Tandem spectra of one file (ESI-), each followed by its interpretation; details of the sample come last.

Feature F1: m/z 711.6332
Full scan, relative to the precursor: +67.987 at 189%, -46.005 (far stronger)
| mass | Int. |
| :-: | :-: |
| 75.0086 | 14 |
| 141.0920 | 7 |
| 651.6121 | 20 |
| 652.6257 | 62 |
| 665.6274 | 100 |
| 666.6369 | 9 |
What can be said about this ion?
Composition C43H84NO6-; not identified further. What was isolated is the M+1 isotope of that ion. Retention time: 1125 s. Energy setting: 30.

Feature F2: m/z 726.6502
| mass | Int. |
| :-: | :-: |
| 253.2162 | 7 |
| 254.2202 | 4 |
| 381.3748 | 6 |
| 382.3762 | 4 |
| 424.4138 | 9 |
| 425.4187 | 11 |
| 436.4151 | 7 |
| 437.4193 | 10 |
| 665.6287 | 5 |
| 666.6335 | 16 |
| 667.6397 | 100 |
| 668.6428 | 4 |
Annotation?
Ranked ion formulas (unconfirmed): C46H84N3O3-, score 0.44. Retention time: 1125 s. Energy setting: 30.

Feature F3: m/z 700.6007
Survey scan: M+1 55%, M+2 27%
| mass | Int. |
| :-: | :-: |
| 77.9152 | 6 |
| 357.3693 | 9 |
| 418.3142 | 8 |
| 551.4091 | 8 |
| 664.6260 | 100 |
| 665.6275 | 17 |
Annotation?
Likely the lipid Cer 42:1;O3 (C42H83NO4, [M+Cl]-). This ion alone may not settle the call. Retention time: 1125 s. Energy setting: 30.

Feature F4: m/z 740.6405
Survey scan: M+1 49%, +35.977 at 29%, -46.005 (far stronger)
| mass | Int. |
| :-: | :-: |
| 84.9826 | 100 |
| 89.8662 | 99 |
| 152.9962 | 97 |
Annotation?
Ion formula probably C44H86NO7-. This ion alone may not settle the call. Some main peaks are unassigned, so the spectrum may be mixed. Retention time: 1126 s. Energy setting: 30.

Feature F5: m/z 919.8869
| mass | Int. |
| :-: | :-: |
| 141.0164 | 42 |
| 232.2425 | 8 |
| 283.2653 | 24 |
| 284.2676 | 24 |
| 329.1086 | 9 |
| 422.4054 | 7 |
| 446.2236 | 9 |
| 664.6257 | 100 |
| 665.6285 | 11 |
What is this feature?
Ion formula probably C59H116NO5-. What was isolated is the M+1 isotope of that ion. Retention time: 1126 s. Energy setting: 30.

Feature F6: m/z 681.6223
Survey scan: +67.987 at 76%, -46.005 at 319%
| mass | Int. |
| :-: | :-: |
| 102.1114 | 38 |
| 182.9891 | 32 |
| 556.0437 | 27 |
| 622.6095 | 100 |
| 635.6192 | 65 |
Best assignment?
Ion formula probably C42H82NO5-. What was isolated is the M+1 isotope of that ion. Retention time: 1126 s. Energy setting: 30.

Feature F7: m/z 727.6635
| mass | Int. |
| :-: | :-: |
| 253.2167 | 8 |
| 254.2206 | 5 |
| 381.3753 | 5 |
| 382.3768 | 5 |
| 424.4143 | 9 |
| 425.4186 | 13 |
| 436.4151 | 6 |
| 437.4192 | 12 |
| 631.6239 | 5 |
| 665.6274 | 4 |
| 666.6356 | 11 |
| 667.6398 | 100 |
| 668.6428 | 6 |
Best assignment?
Composition C44H88NO6-; not identified further. What was isolated is the M+1 isotope of that ion. The spectrum may be mixed. Retention time: 1127 s. Energy setting: 30.

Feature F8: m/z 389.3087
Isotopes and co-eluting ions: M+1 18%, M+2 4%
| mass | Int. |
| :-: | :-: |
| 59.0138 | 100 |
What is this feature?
Ion formula probably C22H45O3S-. A better scan would help confirm this. Retention time: 1127 s. Energy setting: 30.

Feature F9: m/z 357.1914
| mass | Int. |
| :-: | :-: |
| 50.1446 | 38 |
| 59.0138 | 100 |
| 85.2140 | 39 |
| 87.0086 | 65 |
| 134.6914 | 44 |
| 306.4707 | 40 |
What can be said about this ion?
Fragment formulas: 87.0086 C3H3O3-, 59.0138 C2H3O2-. Composition C18H29O7-; not identified further. The spectrum may be mixed. Retention time: 1127 s. Energy setting: 30.

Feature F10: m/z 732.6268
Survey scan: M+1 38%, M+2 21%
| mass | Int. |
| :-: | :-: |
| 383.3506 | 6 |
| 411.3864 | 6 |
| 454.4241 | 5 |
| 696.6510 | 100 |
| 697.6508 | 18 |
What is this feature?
Ion formula probably C43H87ClNO5-. This ion alone may not settle the call. Retention time: 1127 s. Energy setting: 30.

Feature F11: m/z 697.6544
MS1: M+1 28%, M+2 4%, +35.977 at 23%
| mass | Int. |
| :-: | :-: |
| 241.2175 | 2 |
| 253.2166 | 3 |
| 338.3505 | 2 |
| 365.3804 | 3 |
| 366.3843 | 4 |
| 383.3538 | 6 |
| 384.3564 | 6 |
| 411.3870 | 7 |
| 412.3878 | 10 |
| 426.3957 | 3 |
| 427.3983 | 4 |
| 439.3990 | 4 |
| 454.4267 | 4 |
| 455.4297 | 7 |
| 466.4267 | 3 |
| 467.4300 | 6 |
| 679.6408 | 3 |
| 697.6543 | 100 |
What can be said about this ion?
Unknown. Retention time: 1128 s. Energy setting: 30.

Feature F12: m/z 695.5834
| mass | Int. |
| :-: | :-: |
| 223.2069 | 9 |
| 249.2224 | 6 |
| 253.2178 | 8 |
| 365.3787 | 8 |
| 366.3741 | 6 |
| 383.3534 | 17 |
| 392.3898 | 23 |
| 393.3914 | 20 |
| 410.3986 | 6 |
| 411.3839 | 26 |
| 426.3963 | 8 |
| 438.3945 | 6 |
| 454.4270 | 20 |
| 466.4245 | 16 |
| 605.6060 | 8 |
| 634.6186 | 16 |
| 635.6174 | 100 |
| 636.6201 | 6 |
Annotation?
Likely inorganic or metal-containing ion. A better scan would help confirm this. The spectrum may be mixed. Retention time: 1130 s. Energy setting: 30.

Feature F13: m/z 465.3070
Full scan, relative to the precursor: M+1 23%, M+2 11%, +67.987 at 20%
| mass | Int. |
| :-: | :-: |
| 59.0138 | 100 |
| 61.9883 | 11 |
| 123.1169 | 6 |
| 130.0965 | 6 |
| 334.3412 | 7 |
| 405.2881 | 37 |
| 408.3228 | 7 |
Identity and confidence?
Ranked ion formulas (unconfirmed): C24H41N4O5-, score 0.27. Retention time: 1130 s. Energy setting: 30.

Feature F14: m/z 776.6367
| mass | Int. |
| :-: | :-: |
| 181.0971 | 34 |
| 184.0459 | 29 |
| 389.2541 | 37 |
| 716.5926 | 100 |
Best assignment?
Ion formula probably C45H87NNaO7-. This ion alone may not settle the call. The spectrum may be mixed. Retention time: 1131 s. Energy setting: 30.

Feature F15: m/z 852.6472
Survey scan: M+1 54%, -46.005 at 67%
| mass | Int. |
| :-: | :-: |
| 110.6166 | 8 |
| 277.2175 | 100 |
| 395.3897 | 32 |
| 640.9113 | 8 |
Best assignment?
Composition C49H91NO8P-; not identified further. Likely class: Glycerophospholipids. Retention time: 1131 s. Energy setting: 30.

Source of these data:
Species: Caenorhabditis elegans
Instrument: Thermo Orbitrap ID-X Tribrid
Time: day 1 adult
Method: negative mode lipidomics, C18
Medium: NGM plates with OP50, 51 mM NaCl
Genotype: wild type
Material: whole worms (day 1 adults)
This injection: sample source: C.Elegans tissue
Title: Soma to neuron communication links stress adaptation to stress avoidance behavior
